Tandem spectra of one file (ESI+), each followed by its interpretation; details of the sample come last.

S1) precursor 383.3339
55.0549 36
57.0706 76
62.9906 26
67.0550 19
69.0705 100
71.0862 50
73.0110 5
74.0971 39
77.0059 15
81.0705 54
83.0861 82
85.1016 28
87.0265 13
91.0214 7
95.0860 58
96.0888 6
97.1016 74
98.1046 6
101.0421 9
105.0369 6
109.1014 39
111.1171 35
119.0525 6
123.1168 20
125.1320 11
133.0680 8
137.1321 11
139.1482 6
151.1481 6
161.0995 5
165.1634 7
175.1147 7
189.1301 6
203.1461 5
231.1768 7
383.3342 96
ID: Fragments with one fitting formula: 151.1481 C11H19+, 139.1482 C10H19+, 123.1168 C9H15+, 111.1171 C8H15+, 109.1014 C8H13+, 97.1016 C7H13+, 95.0860 C7H11+, 85.1016 C6H13+, 83.0861 C6H11+, 81.0705 C6H9+, 74.0971 C4H12N+, 71.0862 C5H11+, 69.0705 C5H9+. RT 11.2 min.

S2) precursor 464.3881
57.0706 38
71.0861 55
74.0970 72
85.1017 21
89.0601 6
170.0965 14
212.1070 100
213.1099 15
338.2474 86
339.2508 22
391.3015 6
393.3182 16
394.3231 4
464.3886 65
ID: Fragments with one fitting formula: 170.0965 C12H12N+, 89.0601 C4H9O2+, 85.1017 C6H13+, 74.0970 C4H12N+, 71.0861 C5H11+. RT 11.2 min.

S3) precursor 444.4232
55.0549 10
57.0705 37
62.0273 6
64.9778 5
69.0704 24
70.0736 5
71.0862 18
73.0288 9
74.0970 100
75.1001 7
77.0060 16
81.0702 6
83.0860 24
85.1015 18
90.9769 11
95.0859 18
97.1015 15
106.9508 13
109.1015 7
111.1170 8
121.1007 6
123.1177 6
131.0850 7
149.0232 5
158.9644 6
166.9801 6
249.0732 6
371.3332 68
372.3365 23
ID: Fragments with one fitting formula: 111.1170 C8H15+, 109.1015 C8H13+, 97.1015 C7H13+, 95.0859 C7H11+, 85.1015 C6H13+, 83.0860 C6H11+, 81.0702 C6H9+, 74.0970 C4H12N+, 73.0288 C3H5O2+, 71.0862 C5H11+, 69.0704 C5H9+, 57.0705 C4H9+. RT 11.2 min.

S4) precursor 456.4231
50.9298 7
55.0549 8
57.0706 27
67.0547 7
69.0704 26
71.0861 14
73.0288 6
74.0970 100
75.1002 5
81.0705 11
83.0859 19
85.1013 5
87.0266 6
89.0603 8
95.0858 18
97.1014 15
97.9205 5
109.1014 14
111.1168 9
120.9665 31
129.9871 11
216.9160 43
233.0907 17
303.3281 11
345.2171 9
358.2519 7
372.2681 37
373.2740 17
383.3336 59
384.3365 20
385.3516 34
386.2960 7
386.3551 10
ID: Fragments with one fitting formula: 111.1168 C8H15+, 109.1014 C8H13+, 97.1014 C7H13+, 95.0858 C7H11+, 89.0603 C4H9O2+, 85.1013 C6H13+, 83.0859 C6H11+, 81.0705 C6H9+, 74.0970 C4H12N+, 73.0288 C3H5O2+, 71.0861 C5H11+, 69.0704 C5H9+, 67.0547 C5H7+. RT 11.2 min.

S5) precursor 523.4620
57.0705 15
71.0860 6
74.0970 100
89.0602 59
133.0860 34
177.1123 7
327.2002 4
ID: Fragments with one fitting formula: 133.0860 C6H13O3+, 89.0602 C4H9O2+, 74.0970 C4H12N+, 71.0860 C5H11+. Commonly read as 133.0860 (polyethylene glycol unit), 89.0602 (polyethylene glycol unit), though other structures fit. RT 11.3 min.

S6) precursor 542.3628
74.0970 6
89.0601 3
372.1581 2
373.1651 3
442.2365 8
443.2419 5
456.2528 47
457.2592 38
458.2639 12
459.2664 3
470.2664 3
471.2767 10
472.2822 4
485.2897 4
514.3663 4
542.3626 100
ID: Fragments with one fitting formula: 89.0601 C4H9O2+, 74.0970 C4H12N+. RT 11.2 min.

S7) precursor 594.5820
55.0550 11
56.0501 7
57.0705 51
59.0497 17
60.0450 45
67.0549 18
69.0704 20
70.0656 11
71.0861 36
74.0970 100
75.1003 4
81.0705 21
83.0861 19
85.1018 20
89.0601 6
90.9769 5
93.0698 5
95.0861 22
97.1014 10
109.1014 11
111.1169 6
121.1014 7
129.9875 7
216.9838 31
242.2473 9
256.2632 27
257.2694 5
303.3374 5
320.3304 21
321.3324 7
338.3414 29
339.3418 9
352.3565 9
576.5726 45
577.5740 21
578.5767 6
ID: Best ion formula, uncertain: C38H76NO3+. RT 11.2 min.
Fragment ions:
- 576.5726: C38H74NO2+
- 256.2632: C16H34NO+
- 121.1014: C9H13+
- 111.1169: C8H15+
- 109.1014: C8H13+
- 97.1014: C7H13+
- 95.0861: C7H11+
- 93.0698: C7H9+
- 85.1018: C6H13+
- 83.0861: C6H11+
- 81.0705: C6H9+
- 71.0861: C5H11+
- 69.0704: C5H9+
- 67.0549: C5H7+
- 59.0497: C3H7O+
- 57.0705: C4H9+
- 55.0550: C4H7+

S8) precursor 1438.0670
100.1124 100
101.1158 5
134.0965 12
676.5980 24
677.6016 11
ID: Fragments with one fitting formula: 134.0965 C9H12N+, 100.1124 C6H14N+. RT 11.3 min.

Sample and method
Source given for the study: environmental samples
Acquired on: Q Exactive HF
Preparation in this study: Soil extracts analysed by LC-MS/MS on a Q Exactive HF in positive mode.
Material: forest soil
Setting: forest
Method: positive mode LC-MS/MS, Q Exactive HF
Project: Tuebingen Forest Soil Meta-Metabolome
